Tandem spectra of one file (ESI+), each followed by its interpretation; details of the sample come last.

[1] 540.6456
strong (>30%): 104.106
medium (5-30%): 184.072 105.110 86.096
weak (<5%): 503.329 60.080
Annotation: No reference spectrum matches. No confident formula. By mass alone: 104.106 C5H14NO+, 86.096 C5H12N+. Possible markers: 104.106 (choline). RT 13.1 min.

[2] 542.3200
strong (>30%): 483.246 [C23H41NaO7P+ loss of C3H9N] 104.106 [C5H14NO+]
medium (5-30%): 542.319 [C26H50NNaO7P+ precursor] 337.272 [C21H37O3+] 146.981 [C2H5NaO4P+] 86.096 [C5H12N+]
Annotation: Likely formula C26H50NO7P ([M+Na]+, ion C26H50NNaO7P+). Likely class: Glycerophospholipids. RT 13.1 min.

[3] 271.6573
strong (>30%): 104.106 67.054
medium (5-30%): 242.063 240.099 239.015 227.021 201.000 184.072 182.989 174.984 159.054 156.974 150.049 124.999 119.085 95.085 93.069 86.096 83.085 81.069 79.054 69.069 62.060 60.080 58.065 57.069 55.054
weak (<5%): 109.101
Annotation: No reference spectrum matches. No confident formula. By mass alone: 69.069 C5H9+, 67.054 C5H7+, 62.060 C2H8NO+, 60.080 C3H10N+, 58.065 C3H8N+, 57.069 C4H9+, 55.054 C4H7+. RT 13.1 min.

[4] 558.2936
strong (>30%): 104.106 [C5H14NO+]
medium (5-30%): 558.291 [C26H50KNO7P+ precursor] 499.220 [C23H41KO7P+ loss of C3H9N] 86.096 [C5H12N+]
weak (<5%): 337.202
Annotation: A weak lead: LPC 18:2, C26H50NO7P, [M+K]+. RT 13.1 min.

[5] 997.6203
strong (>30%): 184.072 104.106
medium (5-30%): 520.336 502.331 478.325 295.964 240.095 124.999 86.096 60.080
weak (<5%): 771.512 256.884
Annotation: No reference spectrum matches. No confident formula. By mass alone: 104.106 C5H14NO+, 86.096 C5H12N+, 60.080 C3H10N+. Possible markers: 104.106 (choline). RT 13.1 min.

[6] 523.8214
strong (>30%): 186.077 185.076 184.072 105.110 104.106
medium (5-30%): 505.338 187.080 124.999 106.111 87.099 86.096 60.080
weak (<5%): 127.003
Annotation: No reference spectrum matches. No confident formula. By mass alone: 104.106 C5H14NO+, 86.096 C5H12N+, 60.080 C3H10N+. Possible markers: 104.106 (choline). RT 13.1 min.

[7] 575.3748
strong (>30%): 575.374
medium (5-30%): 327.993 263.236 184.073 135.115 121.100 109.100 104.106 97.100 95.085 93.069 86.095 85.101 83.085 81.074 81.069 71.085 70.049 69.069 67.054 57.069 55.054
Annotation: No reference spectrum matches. No confident formula. By mass alone: 121.100 C9H13+, 109.100 C8H13+, 104.106 C5H14NO+, 97.100 C7H13+, 95.085 C7H11+, 93.069 C7H9+, 86.095 C5H12N+, 85.101 C6H13+, 83.085 C6H11+, 81.069 C6H9+, 71.085 C5H11+, 69.069 C5H9+, 67.054 C5H7+, 57.069 C4H9+, 55.054 C4H7+. Possible markers: 104.106 (choline). RT 13.1 min.

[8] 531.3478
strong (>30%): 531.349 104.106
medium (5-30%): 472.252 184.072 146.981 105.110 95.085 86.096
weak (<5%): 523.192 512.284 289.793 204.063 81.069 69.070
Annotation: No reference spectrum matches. No confident formula. By mass alone: 104.106 C5H14NO+, 95.085 C7H11+, 86.096 C5H12N+, 69.070 C5H9+. Possible markers: 104.106 (choline). RT 13.1 min.

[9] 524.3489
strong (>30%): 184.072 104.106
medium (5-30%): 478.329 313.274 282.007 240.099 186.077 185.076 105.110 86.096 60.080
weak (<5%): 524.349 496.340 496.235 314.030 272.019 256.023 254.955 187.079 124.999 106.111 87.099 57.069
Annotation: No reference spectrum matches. No confident formula. By mass alone: 104.106 C5H14NO+, 86.096 C5H12N+, 60.080 C3H10N+. Possible markers: 104.106 (choline). RT 13.1 min.

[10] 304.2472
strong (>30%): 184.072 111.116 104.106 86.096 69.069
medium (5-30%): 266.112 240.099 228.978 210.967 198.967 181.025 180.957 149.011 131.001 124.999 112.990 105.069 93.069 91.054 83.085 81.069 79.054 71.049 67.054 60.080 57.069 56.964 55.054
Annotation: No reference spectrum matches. Tentative formulas, best first: C16H34NO4+ (score 0.34, explains 53%). By mass alone: 111.116 C8H15+, 104.106 C5H14NO+, 93.069 C7H9+, 91.054 C7H7+, 86.096 C5H12N+, 83.085 C6H11+, 81.069 C6H9+, 79.054 C6H7+, 71.049 C4H7O+, 69.069 C5H9+, 67.054 C5H7+, 60.080 C3H10N+, 57.069 C4H9+, 55.054 C4H7+. Possible markers: 104.106 (choline). RT 13.1 min.

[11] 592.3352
strong (>30%): 533.262 [C27H43NaO7P+ loss of C3H9N] 104.106 [C5H14NO+]
medium (5-30%): 146.981 [C2H5NaO4P+] 86.096 [C5H12N+]
weak (<5%): 592.334 [C30H52NNaO7P+ precursor] 387.288
Annotation: Probably LPC 22:5, C30H52NO7P, as [M+Na]+. RT 13.1 min.

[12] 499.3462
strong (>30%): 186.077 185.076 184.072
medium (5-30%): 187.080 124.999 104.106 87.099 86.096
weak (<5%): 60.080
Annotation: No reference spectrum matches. No confident formula. By mass alone: 104.106 C5H14NO+, 86.096 C5H12N+. RT 13.1 min.

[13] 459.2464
strong (>30%): 313.272 [C19H37O3+ loss of C2H4NaO4P] 146.981 [C2H5NaO4P+]
medium (5-30%): 459.246 [C21H41NaO7P+ precursor] 95.085 [C7H11+] 85.100 [C6H13+] 83.085 [C6H11+] 81.069 [C6H9+] 71.085 [C5H11+] 57.069 [C4H9+] 57.033 [C3H5O+]
weak (<5%): 257.246 109.100 [C8H13+] 97.100 69.069 67.054
Annotation: Best ion formula, uncertain: C21H41NaO7P+. Likely class: Glycerophospholipids. RT 13.1 min.
Structure candidates for C21H41O7P [M+Na]+, most likely first: CCCCCCCCCCCCCCCC(=O)OCC(O)COP1(=O)OCCO1 (in silico): 0.12; other: 0.88

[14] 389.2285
strong (>30%): 389.228 [C21H34NaO5+ precursor]
medium (5-30%): 371.257 353.246 343.261 329.246 161.132 [C12H17+] 147.116 [C11H15+] 145.100 [C11H13+] 135.116 [C10H15+] 133.100 [C10H13+] 131.085 [C10H11+] 121.100 [C9H13+] 119.085 [C9H11+] 117.069 [C9H9+] 109.100 [C8H13+] 107.085 [C8H11+] 105.069 [C8H9+] 95.085 [C7H11+] 93.069 [C7H9+] 91.054 [C7H7+] 83.085 [C6H11+] 81.069 [C6H9+] 81.033 [C5H5O+] 79.054 [C6H7+] 69.069 [C5H9+] 69.033 [C4H5O+] 67.054 [C5H7+] 55.054 [C4H7+]
Annotation: Likely formula C21H34O5 ([M+Na]+, ion C21H34NaO5+). RT 13.1 min.

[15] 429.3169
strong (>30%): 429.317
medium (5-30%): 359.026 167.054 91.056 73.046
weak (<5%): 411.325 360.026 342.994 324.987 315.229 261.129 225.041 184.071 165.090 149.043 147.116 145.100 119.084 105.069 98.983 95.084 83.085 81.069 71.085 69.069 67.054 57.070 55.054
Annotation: Likely siloxane background ion. RT 13.1 min.

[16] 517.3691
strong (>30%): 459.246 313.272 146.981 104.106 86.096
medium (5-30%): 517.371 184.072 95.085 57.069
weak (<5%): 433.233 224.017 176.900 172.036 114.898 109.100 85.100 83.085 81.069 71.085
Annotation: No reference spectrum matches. No confident formula. By mass alone: 104.106 C5H14NO+, 95.085 C7H11+, 86.096 C5H12N+, 57.069 C4H9+. Possible markers: 104.106 (choline). RT 13.1 min.

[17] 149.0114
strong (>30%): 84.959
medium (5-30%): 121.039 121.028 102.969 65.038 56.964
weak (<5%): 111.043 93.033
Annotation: Reads as calcium adduct ion (CaC3H9O4+). This scan alone may not settle the call. RT 13.2 min.

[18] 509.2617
strong (>30%): 509.261 [C25H43NaO7P+ precursor] 146.981 [C2H5NaO4P+]
medium (5-30%): 363.288 [C23H39O3+ loss of C2H4NaO4P] 184.072 [C9H12O4+•] 104.106 95.084 [C7H11+] 93.069 [C7H9+] 86.096 81.069 [C6H9+] 67.054 [C5H7+]
weak (<5%): 465.233 385.269 [C23H38NaO3+ loss of C2H5O4P] 185.076 176.991 [C3H7NaO5P+] 121.100 109.100 [C8H13+] 107.085 [C8H11+] 105.110 91.053 83.085 79.053 [C6H7+] 69.069 [C5H9+] 55.054 [C4H7+]
Annotation: Best ion formula, uncertain: C25H43NaO7P+. This ion alone may not settle the call. RT 13.2 min.

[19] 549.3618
strong (>30%): 186.077 [C11H10N2O+•] 185.076 184.072 [C5H15NO4P+] 105.110 104.106 [C5H14NO+]
medium (5-30%): 549.363 [C27H54N2O7P+ precursor] 187.081 124.999 [C2H6O4P+] 106.111 87.099 86.096 [C5H12N+] 60.080 [C3H10N+]
weak (<5%): 338.261 323.116 154.837 118.971 62.045
Annotation: Best ion formula, uncertain: C27H54N2O7P+. This ion alone may not settle the call. RT 13.2 min.

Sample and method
Organism: Homo sapiens
Mass spectrometer: Orbitrap Fusion Lumos
Preparation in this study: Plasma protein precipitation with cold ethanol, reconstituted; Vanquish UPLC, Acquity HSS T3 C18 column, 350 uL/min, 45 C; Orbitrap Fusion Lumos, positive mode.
Extract: cold ethanol protein precipitation
Method: C18 HSS T3, positive mode
Group: suite 1 material A
Material: plasma (NIST RM 8231 suite)
Data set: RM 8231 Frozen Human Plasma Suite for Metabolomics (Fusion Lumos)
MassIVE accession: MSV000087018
